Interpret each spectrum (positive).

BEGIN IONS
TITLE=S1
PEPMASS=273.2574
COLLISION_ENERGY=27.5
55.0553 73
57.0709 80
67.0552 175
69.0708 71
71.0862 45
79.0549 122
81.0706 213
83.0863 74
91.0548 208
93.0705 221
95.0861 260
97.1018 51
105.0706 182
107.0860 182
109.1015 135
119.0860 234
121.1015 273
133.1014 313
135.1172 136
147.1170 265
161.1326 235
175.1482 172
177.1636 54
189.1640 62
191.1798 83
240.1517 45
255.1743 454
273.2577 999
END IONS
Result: Ion formula C20H33+; adduct and structure open. Estimated probability 1.00.
Annotated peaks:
  273.2577 = C20H33+ (precursor)
  191.1798 = C14H23+
  189.1640 = C14H21+
  177.1636 = C13H21+
  175.1482 = C13H19+
  161.1326 = C12H17+
  147.1170 = C11H15+
  135.1172 = C10H15+
  133.1014 = C10H13+
  121.1015 = C9H13+
  119.0860 = C9H11+
  109.1015 = C8H13+
  107.0860 = C8H11+
  105.0706 = C8H9+
  97.1018 = C7H13+
  95.0861 = C7H11+
  93.0705 = C7H9+
  91.0548 = C7H7+
  83.0863 = C6H11+
  81.0706 = C6H9+
  79.0549 = C6H7+
  71.0862 = C5H11+
  69.0708 = C5H9+
  67.0552 = C5H7+
  57.0709 = C4H9+

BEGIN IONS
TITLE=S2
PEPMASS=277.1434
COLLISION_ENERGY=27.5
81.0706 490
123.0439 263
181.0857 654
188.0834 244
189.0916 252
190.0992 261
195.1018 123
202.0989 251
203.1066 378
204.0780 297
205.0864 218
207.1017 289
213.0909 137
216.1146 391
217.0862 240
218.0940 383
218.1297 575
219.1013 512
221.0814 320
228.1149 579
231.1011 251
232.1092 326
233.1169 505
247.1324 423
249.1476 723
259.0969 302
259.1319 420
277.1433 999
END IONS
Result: Ion formula C16H21O4+; adduct and structure open. Estimated probability 0.99.
Annotated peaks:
  277.1433 = C16H21O4+ (precursor)
  247.1324 = C15H19O3+
  233.1169 = C14H17O3+
  232.1092 = C14H16O3+•
  231.1011 = C14H15O3+
  228.1149 = C15H16O2+•
  221.0814 = C12H13O4+
  219.1013 = C13H15O3+
  218.1297 = C14H18O2+•
  218.0940 = C13H14O3+•
  217.0862 = C13H13O3+
  216.1146 = C14H16O2+•
  213.0909 = C14H13O2+
  207.1017 = C12H15O3+
  205.0864 = C12H13O3+
  204.0780 = C12H12O3+•
  203.1066 = C13H15O2+
  202.0989 = C13H14O2+•
  195.1018 = C11H15O3+
  190.0992 = C12H14O2+•
  189.0916 = C12H13O2+
  188.0834 = C12H12O2+•
  181.0857 = C10H13O3+
  123.0439 = C7H7O2+
  81.0706 = C6H9+
Chance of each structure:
  COc1cc(C2OCCC3OCCC32)cc(OC)c1OC as [M+H-H2O]+ 0.07
  2-[(3,4,5-trimethoxyphenyl)methylidene]cyclohexan-1-one, COc1cc(C=C2CCCCC2=O)cc(OC)c1OC as [M+H]+ 0.05
  something else 0.88

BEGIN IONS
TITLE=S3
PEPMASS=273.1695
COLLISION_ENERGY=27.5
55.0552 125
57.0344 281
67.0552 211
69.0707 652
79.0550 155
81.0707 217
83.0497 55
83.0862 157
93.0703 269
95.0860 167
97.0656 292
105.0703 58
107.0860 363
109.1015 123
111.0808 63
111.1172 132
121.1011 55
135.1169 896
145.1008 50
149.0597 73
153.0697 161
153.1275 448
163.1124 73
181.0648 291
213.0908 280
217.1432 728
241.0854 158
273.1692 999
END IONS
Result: Likely formula C14H24O5 ([M+H]+, ion C14H25O5+). Estimated probability 0.85.
Annotated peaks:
  273.1692 = C14H25O5+ (precursor)
  217.1432 = C11H21O4+
  163.1124 = C11H15O+
  153.1275 = C10H17O+
  149.0597 = C9H9O2+
  145.1008 = C11H13+
  135.1169 = C10H15+
  121.1011 = C9H13+
  111.1172 = C8H15+
  111.0808 = C7H11O+
  109.1015 = C8H13+
  107.0860 = C8H11+
  105.0703 = C8H9+
  97.0656 = C6H9O+
  95.0860 = C7H11+
  93.0703 = C7H9+
  83.0862 = C6H11+
  83.0497 = C5H7O+
  81.0707 = C6H9+
  79.0550 = C6H7+
  69.0707 = C5H9+
  67.0552 = C5H7+
  57.0344 = C3H5O+
  55.0552 = C4H7+

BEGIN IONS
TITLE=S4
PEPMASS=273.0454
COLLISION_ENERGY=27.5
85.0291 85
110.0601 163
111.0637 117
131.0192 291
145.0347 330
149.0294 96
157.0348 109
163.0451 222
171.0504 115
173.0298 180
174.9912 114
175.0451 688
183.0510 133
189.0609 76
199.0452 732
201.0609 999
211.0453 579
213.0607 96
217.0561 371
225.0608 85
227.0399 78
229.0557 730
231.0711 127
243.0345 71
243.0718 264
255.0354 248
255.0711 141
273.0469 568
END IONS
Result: Precursor loses H2O to 255.0354, CO2 to 229.0557, C2H2O3 to 199.0452. Candidate ion formulas, none certain: C10H14N2O3PS+ (score 0.11, explains 62%). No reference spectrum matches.

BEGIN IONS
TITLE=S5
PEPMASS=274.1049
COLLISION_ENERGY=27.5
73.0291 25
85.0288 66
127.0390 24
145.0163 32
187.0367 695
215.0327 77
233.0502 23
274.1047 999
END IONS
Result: Tentative composition C13H17NNaO4+. Estimated probability 0.52.
Annotated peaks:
  274.1047 = C13H17NNaO4+ (precursor)
  187.0367 = C9H8NaO3+
  85.0288 = C4H5O2+

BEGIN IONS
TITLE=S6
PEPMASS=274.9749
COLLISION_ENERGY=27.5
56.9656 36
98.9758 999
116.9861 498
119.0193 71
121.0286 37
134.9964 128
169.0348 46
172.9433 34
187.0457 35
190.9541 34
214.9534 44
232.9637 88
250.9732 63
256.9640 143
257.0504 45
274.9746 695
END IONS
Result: Likely inorganic or metal-containing ion. Estimated probability 0.80.

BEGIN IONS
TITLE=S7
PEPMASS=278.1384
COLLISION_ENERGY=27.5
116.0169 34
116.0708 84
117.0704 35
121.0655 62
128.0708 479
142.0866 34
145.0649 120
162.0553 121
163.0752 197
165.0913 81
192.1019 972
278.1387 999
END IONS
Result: Likely formula C15H19NO4 ([M+H]+, ion C15H20NO4+). Estimated probability 0.88.
Annotated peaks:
  278.1387 = C15H20NO4+ (precursor)
  192.1019 = C11H14NO2+
  165.0913 = C10H13O2+
  163.0752 = C10H11O2+
  162.0553 = C9H8NO2+
  145.0649 = C10H9O+
  128.0708 = C6H10NO2+
  121.0655 = C8H9O+
  116.0708 = C5H10NO2+

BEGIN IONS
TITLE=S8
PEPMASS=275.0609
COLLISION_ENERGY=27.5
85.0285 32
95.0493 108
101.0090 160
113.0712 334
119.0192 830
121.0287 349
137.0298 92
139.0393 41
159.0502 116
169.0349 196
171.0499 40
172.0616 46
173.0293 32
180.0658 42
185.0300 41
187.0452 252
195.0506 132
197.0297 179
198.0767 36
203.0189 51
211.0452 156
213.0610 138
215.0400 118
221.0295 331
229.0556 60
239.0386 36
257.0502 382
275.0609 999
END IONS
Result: Precursor loses H2O to 257.0502, 3 H2O to 221.0295, C2H4O2 to 215.0400, CH2O2 + H2O to 211.0452. No formula scored well. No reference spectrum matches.

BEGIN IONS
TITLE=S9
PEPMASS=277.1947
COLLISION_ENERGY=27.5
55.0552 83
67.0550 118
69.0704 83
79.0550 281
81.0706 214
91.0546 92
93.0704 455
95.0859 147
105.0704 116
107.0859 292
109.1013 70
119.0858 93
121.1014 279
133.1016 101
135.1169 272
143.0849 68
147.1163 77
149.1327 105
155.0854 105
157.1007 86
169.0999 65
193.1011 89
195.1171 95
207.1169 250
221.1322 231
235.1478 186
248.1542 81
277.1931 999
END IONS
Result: Precursor loses C3H6 to 235.1478, C4H8 to 221.1322. Low-mass fragments fit 157.1007 C12H13+, 155.0854 C12H11+, 149.1327 C11H17+, 147.1163 C11H15+, 135.1169 C10H15+, 133.1016 C10H13+, 121.1014 C9H13+, 119.0858 C9H11+, 109.1013 C8H13+, 107.0859 C8H11+, 105.0704 C8H9+, 95.0859 C7H11+, 93.0704 C7H9+, 91.0546 C7H7+, 81.0706 C6H9+, 69.0704 C5H9+. Often a marker: 91.0546 (benzyl or tropylium); isomers are possible. No formula scored well. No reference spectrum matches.

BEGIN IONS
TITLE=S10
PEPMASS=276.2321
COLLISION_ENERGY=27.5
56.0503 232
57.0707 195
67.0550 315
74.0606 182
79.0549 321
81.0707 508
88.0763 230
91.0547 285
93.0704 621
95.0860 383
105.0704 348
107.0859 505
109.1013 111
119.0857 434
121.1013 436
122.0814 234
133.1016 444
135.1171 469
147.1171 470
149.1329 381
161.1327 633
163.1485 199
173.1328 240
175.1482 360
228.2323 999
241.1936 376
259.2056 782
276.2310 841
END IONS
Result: Tentative composition C18H30NO+. Estimated probability 0.87.
Annotated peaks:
  276.2310 = C18H30NO+ (precursor)
  259.2056 = C18H27O+
  175.1482 = C13H19+
  173.1328 = C13H17+
  163.1485 = C12H19+
  161.1327 = C12H17+
  149.1329 = C11H17+
  147.1171 = C11H15+
  135.1171 = C10H15+
  133.1016 = C10H13+
  121.1013 = C9H13+
  119.0857 = C9H11+
  109.1013 = C8H13+
  107.0859 = C8H11+
  105.0704 = C8H9+
  95.0860 = C7H11+
  93.0704 = C7H9+
  91.0547 = C7H7+
  88.0763 = C4H10NO+
  81.0707 = C6H9+
  79.0549 = C6H7+
  74.0606 = C3H8NO+
  67.0550 = C5H7+
  57.0707 = C4H9+
  56.0503 = C3H6N+

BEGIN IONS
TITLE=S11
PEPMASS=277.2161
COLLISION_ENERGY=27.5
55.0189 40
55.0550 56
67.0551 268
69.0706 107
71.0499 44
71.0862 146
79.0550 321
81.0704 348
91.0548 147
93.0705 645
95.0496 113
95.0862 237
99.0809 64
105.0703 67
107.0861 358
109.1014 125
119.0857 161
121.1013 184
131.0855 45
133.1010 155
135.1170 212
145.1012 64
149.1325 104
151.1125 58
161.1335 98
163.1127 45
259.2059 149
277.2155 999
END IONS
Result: Tentatively the lipid FA 18:3;O (C18H30O3, [M+H-H2O]+). Estimated probability 0.51.
Annotated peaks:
  277.2155 = C18H29O2+ (precursor)
  259.2059 = C18H27O+
  163.1127 = C11H15O+
  161.1335 = C12H17+
  151.1125 = C10H15O+
  149.1325 = C11H17+
  145.1012 = C11H13+
  135.1170 = C10H15+
  133.1010 = C10H13+
  131.0855 = C10H11+
  121.1013 = C9H13+
  119.0857 = C9H11+
  109.1014 = C8H13+
  107.0861 = C8H11+
  105.0703 = C8H9+
  99.0809 = C6H11O+
  95.0862 = C7H11+
  95.0496 = C6H7O+
  93.0705 = C7H9+
  91.0548 = C7H7+
  81.0704 = C6H9+
  79.0550 = C6H7+
  71.0862 = C5H11+
  71.0499 = C4H7O+
  69.0706 = C5H9+
  67.0551 = C5H7+
  55.0550 = C4H7+
  55.0189 = C3H3O+

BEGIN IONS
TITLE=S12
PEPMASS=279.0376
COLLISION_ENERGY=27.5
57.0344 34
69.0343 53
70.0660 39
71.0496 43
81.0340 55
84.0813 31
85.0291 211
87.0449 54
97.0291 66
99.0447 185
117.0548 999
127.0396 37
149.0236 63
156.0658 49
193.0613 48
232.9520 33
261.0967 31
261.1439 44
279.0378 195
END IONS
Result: Low-mass fragments fit 117.0548 C5H9O3+, 99.0447 C5H7O2+, 97.0291 C5H5O2+, 85.0291 C4H5O2+, 81.0340 C5H5O+. Candidate ion formulas, none certain: C8H12N2O7P+ (score 0.22, explains 63%). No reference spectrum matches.

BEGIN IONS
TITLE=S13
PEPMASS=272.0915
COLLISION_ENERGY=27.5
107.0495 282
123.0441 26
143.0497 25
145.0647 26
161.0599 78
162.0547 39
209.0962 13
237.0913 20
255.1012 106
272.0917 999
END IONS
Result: Likely formula C15H13NO4 ([M+H]+, ion C15H14NO4+). Estimated probability 0.75.
Annotated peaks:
  272.0917 = C15H14NO4+ (precursor)
  162.0547 = C9H8NO2+
  161.0599 = C10H9O2+
  145.0647 = C10H9O+
  143.0497 = C10H7O+
  123.0441 = C7H7O2+
  107.0495 = C7H7O+

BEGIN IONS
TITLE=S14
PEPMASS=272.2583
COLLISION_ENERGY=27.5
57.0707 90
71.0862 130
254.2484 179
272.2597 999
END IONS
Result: Likely formula C16H33NO2 ([M+H]+, ion C16H34NO2+). Estimated probability 0.79.
Annotated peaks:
  272.2597 = C16H34NO2+ (precursor)
  254.2484 = C16H32NO+
  71.0862 = C5H11+
  57.0707 = C4H9+
Chance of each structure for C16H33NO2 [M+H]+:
  3-dehydrohexadecasphinganine, CCCCCCCCCCCCCC(=O)C(N)CO 0.28
  3-hydroxyundecanoyl amylamine, CCCCCCCCC(O)CC(=O)NCCCCC 0.07
  7-(nonylamino)heptanoic acid, CCCCCCCCCNCCCCCCC(=O)O 0.05
  something else 0.60

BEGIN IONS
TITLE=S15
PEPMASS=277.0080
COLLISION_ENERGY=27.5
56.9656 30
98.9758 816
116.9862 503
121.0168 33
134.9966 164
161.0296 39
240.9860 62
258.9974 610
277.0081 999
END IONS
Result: Probably not a sample metabolite as such: calcium adduct ion, CaC4H13O11+. Estimated probability 0.66.

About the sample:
Species named by the depositors: Coptis chinensis
Mass spectrometer: Q Exactive
Study: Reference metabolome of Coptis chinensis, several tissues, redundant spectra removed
